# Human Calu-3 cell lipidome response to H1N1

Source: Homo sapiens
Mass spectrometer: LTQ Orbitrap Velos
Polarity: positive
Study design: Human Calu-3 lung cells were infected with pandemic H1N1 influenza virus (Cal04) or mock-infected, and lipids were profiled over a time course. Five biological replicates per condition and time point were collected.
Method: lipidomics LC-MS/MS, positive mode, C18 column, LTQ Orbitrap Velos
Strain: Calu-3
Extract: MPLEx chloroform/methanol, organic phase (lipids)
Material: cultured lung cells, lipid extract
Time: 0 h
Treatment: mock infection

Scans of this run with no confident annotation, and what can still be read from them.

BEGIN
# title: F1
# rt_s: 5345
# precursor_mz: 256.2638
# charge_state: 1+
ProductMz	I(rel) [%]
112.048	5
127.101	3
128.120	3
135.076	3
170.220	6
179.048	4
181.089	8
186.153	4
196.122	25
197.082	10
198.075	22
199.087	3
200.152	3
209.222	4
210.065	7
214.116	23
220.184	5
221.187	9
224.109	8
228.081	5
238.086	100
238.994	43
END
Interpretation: Best ion formula, uncertain: C16H34NO+. Much of the strong signal is not assigned to this ion.

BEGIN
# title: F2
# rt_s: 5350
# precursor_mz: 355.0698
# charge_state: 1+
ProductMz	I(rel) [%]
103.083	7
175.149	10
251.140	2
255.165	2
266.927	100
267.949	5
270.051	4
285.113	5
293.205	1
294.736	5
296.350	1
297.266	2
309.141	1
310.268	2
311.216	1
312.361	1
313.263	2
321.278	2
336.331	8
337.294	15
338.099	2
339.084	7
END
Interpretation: Reads as siloxane background ion. A better scan would help confirm this.

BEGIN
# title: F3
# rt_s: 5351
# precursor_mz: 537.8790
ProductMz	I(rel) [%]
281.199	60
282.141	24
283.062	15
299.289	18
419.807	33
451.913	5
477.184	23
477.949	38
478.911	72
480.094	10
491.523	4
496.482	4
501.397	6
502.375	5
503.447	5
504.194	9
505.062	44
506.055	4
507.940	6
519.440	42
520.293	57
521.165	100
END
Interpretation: Reads as inorganic or metal-containing ion. A better scan would help confirm this.

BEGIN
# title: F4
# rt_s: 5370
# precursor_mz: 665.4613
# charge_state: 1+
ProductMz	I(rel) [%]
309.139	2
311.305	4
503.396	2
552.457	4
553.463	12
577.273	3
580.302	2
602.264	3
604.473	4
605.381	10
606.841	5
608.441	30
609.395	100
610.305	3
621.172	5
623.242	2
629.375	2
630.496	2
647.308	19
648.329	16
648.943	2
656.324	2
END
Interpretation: Best ion formula, uncertain: C42H64O4P+. What was isolated is the M+2 isotope of that ion.

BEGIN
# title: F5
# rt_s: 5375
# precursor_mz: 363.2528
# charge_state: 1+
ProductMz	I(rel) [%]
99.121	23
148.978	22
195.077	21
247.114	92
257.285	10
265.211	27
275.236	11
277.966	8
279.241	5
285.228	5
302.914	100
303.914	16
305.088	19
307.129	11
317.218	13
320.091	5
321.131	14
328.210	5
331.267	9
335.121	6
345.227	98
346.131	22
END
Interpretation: Best ion formula, uncertain: C22H35O4+. Much of the strong signal is not assigned to this ion.

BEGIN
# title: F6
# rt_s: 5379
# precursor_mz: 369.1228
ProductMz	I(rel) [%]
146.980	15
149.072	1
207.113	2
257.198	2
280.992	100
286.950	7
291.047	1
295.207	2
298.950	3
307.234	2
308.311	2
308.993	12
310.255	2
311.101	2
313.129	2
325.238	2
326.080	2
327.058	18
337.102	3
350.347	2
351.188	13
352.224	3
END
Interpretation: Reads as siloxane background ion. A better scan would help confirm this.

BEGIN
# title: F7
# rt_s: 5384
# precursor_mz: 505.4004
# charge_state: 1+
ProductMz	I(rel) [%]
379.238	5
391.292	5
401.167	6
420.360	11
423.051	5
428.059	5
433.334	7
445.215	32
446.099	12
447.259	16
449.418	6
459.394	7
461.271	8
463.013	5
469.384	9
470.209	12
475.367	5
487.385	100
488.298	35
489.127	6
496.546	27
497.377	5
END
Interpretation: Best ion formula, uncertain: C30H53N2O4+.

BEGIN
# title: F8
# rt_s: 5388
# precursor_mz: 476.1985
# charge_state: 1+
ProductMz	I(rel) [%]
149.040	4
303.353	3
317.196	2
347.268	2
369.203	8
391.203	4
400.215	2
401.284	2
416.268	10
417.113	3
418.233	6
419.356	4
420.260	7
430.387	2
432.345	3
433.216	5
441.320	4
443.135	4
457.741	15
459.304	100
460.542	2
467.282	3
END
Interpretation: Reads as siloxane background ion. A better scan would help confirm this.

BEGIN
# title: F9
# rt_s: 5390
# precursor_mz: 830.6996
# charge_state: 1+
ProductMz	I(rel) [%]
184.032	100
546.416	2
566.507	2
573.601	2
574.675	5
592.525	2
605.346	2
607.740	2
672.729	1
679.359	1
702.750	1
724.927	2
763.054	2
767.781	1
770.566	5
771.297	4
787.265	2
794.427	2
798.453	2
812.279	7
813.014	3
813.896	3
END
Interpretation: Best ion formula, uncertain: C48H97NO7P+.

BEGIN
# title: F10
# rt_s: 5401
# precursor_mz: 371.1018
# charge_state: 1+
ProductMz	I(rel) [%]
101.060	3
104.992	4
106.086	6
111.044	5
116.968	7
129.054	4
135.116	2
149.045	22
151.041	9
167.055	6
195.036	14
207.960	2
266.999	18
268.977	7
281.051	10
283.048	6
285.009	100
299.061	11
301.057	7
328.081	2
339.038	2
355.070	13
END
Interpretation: Reads as siloxane background ion.

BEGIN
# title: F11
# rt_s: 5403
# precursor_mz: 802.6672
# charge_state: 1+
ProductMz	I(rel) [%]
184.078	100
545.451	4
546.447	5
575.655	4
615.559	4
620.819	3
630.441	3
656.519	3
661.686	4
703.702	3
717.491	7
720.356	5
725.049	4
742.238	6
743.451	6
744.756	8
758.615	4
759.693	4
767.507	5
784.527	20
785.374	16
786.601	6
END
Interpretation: Best ion formula, uncertain: C46H93NO7P+.
